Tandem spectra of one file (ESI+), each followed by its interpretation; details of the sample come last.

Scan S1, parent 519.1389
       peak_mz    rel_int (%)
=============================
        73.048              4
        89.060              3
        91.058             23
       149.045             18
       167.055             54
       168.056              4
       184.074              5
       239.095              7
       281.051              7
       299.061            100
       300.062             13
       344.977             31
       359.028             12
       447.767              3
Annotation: Reads as siloxane background ion. RT = 774 s

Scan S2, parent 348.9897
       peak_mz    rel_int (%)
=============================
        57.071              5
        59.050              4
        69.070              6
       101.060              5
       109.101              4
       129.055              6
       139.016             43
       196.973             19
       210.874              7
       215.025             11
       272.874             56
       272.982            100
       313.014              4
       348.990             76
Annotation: [M+Na]+ of C9H18Cl3O4P; probably Tris(1-chloro-2-propyl)phosphate, CC(CCl)OP(=O)(OC(C)CCl)OC(C)CCl or a near isomer. RT = 778 s

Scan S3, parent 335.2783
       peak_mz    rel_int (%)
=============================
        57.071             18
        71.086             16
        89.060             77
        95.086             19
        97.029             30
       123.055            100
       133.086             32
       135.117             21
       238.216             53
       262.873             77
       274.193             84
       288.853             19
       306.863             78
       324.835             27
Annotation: Tentative composition C18H39O5+. Some main peaks are unassigned, so the spectrum may be mixed. RT = 788 s

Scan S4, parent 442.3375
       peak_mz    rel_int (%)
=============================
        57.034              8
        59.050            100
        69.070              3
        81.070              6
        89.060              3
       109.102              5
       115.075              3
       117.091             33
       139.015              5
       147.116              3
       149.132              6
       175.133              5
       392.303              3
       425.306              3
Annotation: [M+NH4]+ of C21H44O8; probably PPG (7), CC(O)COC(C)COC(C)COC(C)COC(C)COC(C)COC(C)CO or a near isomer. RT = 790 s.
Annotated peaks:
- 175.133 C9H19O3+
- 149.132 C11H17+
- 117.091 C6H13O2+
- 109.102 C8H13+
- 81.070 C6H9+
- 59.050 C3H7O+
- 57.034 C3H5O+
Candidates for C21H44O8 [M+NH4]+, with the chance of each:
- PPG (7), CC(O)COC(C)COC(C)COC(C)COC(C)COC(C)COC(C)CO (33%)
- CC(O)COCC(C)OCC(C)OCC(C)OCC(C)OCC(C)OCC(C)O (6%)
- not listed (61%)

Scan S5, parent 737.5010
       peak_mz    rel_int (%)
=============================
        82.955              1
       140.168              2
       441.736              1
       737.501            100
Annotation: Ion formula C36H74NaO13+; adduct and structure open. Another ion of the same compound would help confirm this. RT = 791 s

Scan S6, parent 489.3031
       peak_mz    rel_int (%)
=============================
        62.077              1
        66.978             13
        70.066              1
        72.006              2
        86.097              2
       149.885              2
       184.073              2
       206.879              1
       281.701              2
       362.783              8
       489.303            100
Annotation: By mass alone: 86.097 C5H12N+, 70.066 C4H8N+. RT = 794 s

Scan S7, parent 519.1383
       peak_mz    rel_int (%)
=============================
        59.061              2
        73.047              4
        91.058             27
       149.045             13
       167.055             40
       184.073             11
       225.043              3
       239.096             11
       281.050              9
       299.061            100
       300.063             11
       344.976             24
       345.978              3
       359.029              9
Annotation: Reads as siloxane background ion. RT = 795 s

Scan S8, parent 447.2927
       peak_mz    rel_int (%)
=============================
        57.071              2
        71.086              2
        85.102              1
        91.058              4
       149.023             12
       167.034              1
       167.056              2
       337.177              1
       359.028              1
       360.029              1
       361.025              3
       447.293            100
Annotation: Ion formula C21H44NaO8+; adduct and structure open. Another ion of the same compound would help confirm this. RT = 796 s

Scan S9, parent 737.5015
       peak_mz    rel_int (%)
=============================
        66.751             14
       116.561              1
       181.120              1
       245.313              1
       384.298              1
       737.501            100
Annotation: Ion formula C36H74NaO13+; adduct and structure open. Another ion of the same compound would help confirm this. RT = 797 s

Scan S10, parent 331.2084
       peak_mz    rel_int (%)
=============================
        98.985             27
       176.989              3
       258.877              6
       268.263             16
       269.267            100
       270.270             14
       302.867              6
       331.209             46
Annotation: Ion formula C15H32NaO6+; adduct and structure open. Another ion of the same compound would help confirm this. Some main peaks are unassigned, so the spectrum may be mixed. RT = 797 s

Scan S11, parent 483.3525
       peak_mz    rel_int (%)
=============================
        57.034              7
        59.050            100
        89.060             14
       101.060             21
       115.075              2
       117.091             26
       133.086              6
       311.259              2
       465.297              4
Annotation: [M+H]+ of C24H50O9; best candidate, uncertain: PPG (8), CC(O)COC(C)COC(C)COC(C)COC(C)COC(C)COC(C)COC(C)CO. Class: Organooxygen compounds. RT = 800 s.
Annotated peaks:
- 133.086 C6H13O3+
- 117.091 C6H13O2+
- 101.060 C5H9O2+
- 89.060 C4H9O2+
- 59.050 C3H7O+
- 57.034 C3H5O+
Candidates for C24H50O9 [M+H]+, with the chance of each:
- PPG (8), CC(O)COC(C)COC(C)COC(C)COC(C)COC(C)COC(C)COC(C)CO (57%)
- not listed (43%)

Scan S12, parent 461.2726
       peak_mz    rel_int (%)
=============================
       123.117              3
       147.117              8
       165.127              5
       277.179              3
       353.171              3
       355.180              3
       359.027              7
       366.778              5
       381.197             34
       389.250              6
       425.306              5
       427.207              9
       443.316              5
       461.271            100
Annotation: Tentative composition C21H42NaO9+. The call may need more than this one scan. RT = 809 s

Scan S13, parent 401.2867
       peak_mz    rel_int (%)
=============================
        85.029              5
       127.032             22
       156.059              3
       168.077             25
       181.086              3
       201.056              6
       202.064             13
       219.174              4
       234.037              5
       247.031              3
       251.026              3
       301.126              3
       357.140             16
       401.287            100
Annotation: By mass alone: 168.077 C7H10N3O2+, 85.029 C4H5O2+. RT = 813 s

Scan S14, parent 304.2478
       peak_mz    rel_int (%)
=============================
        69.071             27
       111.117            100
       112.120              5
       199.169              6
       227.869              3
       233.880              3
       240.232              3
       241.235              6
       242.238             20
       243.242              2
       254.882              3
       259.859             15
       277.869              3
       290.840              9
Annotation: [M+NH4]+ of C16H30O4; best candidate, uncertain: 2,2,4-Trimethyl-1,3-pentadienol diisobutyrate, CC(C)C(=O)OCC(C)(C)C(OC(=O)C(C)C)C(C)C. RT = 815 s.
Annotated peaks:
- 199.169 C12H23O2+
- 111.117 C8H15+
- 69.071 C5H9+
Candidates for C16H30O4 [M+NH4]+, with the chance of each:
- 2,2,4-Trimethyl-1,3-pentadienol diisobutyrate, CC(C)C(=O)OCC(C)(C)C(OC(=O)C(C)C)C(C)C (69%)
- (3-butanoyloxy-2,2,4-trimethylpentyl) butanoate, CCCC(=O)OCC(C)(C)C(OC(=O)CCC)C(C)C (5%)
- not listed (26%)

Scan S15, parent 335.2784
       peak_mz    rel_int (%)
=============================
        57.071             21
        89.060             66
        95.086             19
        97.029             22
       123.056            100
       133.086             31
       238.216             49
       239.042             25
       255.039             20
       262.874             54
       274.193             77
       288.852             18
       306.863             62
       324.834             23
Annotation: Tentative composition C18H39O5+. Some main peaks are unassigned, so the spectrum may be mixed. RT = 815 s

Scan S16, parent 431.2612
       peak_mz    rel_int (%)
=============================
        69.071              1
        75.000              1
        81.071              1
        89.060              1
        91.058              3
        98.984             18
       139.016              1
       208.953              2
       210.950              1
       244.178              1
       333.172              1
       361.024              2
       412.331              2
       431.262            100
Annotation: Tentative composition C20H40NaO8+. Another ion of the same compound would help confirm this. RT = 817 s.
Annotated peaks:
- 431.262 C20H40NaO8+ (precursor)
- 89.060 C4H9O2+
- 81.071 C6H9+
- 69.071 C5H9+

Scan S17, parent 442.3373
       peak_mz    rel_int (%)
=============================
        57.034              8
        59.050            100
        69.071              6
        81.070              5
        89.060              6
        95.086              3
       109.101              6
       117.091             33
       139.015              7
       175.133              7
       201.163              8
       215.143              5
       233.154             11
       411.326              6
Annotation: [M+NH4]+ of C21H44O8; probably PPG (7), CC(O)COC(C)COC(C)COC(C)COC(C)COC(C)COC(C)CO or a near isomer. RT = 819 s.
Annotated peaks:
- 233.154 C15H21O2+
- 215.143 C15H19O+
- 201.163 C15H21+
- 175.133 C9H19O3+
- 117.091 C6H13O2+
- 109.101 C8H13+
- 89.060 C4H9O2+
- 81.070 C6H9+
- 69.071 C5H9+
- 59.050 C3H7O+
- 57.034 C3H5O+
Candidates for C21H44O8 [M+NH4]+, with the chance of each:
- PPG (7), CC(O)COC(C)COC(C)COC(C)COC(C)COC(C)COC(C)CO (32%)
- CC(O)COCC(C)OCC(C)OCC(C)OCC(C)OCC(C)OCC(C)O (6%)
- not listed (62%)

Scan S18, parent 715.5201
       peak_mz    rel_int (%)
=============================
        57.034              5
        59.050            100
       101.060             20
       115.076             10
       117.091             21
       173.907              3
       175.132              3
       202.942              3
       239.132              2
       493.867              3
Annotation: Likely PPG (12), CC(O)COC(C)COC(C)COC(C)COC(C)COC(C)COC(C)COC(C)COC(C)COC(C)COC(C)COC(C)CO (C36H74O13, [M+H]+). Class: Organooxygen compounds. RT = 823 s.
Annotated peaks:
- 117.091 C6H13O2+
- 115.076 C6H11O2+
- 101.060 C5H9O2+
- 59.050 C3H7O+
- 57.034 C3H5O+
Candidates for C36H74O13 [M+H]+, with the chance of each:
- PPG (12), CC(O)COC(C)COC(C)COC(C)COC(C)COC(C)COC(C)COC(C)COC(C)COC(C)COC(C)COC(C)CO (90%)
- not listed (10%)

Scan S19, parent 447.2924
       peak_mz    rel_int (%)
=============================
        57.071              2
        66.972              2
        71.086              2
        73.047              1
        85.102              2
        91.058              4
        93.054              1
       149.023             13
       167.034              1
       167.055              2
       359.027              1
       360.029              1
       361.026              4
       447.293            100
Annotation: Ion formula C21H44NaO8+; adduct and structure open. Another ion of the same compound would help confirm this. RT = 824 s

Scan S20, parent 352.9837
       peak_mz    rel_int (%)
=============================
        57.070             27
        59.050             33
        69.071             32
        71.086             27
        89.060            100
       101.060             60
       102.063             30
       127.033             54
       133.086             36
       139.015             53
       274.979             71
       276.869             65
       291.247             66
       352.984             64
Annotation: By mass alone: 133.086 C6H13O3+, 101.060 C5H9O2+, 89.060 C4H9O2+, 71.086 C5H11+, 69.071 C5H9+, 59.050 C3H7O+, 57.070 C4H9+. Possible markers: 133.086 (polyethylene glycol unit), 89.060 (polyethylene glycol unit). RT = 827 s

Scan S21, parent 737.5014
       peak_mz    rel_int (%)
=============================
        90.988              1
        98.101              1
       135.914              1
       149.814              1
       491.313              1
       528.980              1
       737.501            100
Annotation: Ion formula C36H74NaO13+; adduct and structure open. Another ion of the same compound would help confirm this. RT = 833 s

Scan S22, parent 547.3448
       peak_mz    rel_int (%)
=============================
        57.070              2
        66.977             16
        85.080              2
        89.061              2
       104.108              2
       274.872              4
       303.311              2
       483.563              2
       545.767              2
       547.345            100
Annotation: Ion formula C26H52NaO10+; adduct and structure open. Another ion of the same compound would help confirm this. RT = 837 s

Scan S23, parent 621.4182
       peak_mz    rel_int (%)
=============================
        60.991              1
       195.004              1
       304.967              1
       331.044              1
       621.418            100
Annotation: Ion formula C30H62NaO11+; adduct and structure open. Another ion of the same compound would help confirm this. RT = 838 s

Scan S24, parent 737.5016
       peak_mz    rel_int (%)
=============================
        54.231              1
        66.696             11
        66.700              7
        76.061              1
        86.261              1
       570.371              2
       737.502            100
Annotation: Ion formula C36H74NaO13+; adduct and structure open. Another ion of the same compound would help confirm this. RT = 841 s

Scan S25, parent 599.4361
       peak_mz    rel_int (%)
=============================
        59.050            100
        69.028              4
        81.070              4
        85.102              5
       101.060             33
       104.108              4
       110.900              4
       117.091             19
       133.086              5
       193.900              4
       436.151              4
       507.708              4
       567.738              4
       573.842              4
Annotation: Tentatively CC(O)COC(C)COC(C)COC(C)COC(C)COCC(C)OCC(C)OCC(C)OCC(C)OCC(C)O or a related isomer (C30H62O11, [M+H]+). Class: Organooxygen compounds. RT = 850 s.
Annotated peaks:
- 133.086 C6H13O3+
- 117.091 C6H13O2+
- 101.060 C5H9O2+
- 85.102 C6H13+
- 59.050 C3H7O+
Candidates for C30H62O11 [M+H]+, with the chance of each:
- PPG (10), CC(O)COC(C)COC(C)COC(C)COC(C)COC(C)COC(C)COC(C)COC(C)COC(C)CO (30%)
- CC(O)COC(C)COC(C)COC(C)COC(C)COCC(C)OCC(C)OCC(C)OCC(C)OCC(C)O (13%)
- not listed (57%)

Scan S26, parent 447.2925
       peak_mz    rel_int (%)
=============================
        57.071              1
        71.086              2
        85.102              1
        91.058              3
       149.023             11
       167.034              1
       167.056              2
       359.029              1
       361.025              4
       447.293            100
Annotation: Tentative composition C21H44NaO8+. Another ion of the same compound would help confirm this. RT = 852 s

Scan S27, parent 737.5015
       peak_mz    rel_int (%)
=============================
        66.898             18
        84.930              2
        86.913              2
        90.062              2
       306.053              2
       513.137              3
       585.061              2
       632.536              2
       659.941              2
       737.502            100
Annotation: Ion formula C36H74NaO13+; adduct and structure open. Another ion of the same compound would help confirm this. RT = 861 s

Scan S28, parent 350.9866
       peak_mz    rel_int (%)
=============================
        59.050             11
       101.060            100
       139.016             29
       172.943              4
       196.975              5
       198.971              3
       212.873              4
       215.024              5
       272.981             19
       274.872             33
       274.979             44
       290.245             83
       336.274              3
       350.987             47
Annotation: By mass alone: 101.060 C5H9O2+, 59.050 C3H7O+. RT = 864 s

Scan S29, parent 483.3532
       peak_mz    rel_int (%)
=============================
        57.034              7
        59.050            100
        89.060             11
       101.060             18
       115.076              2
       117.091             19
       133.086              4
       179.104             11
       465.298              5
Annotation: [M+H]+ of C24H50O9; best candidate, uncertain: PPG (8), CC(O)COC(C)COC(C)COC(C)COC(C)COC(C)COC(C)COC(C)CO. RT = 865 s.
Annotated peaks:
- 117.091 C6H13O2+
- 101.060 C5H9O2+
- 89.060 C4H9O2+
- 59.050 C3H7O+
- 57.034 C3H5O+
Candidates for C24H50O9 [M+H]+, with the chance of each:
- PPG (8), CC(O)COC(C)COC(C)COC(C)COC(C)COC(C)COC(C)COC(C)CO (57%)
- not listed (43%)

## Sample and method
Source: Bathymodiolus azoricus
Instrument: Q Exactive
Study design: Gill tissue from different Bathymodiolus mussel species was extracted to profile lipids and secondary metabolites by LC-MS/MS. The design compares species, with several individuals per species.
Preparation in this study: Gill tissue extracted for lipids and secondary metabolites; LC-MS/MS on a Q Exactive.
Material: gill tissue
Project: Bathymodiolus comp
MassIVE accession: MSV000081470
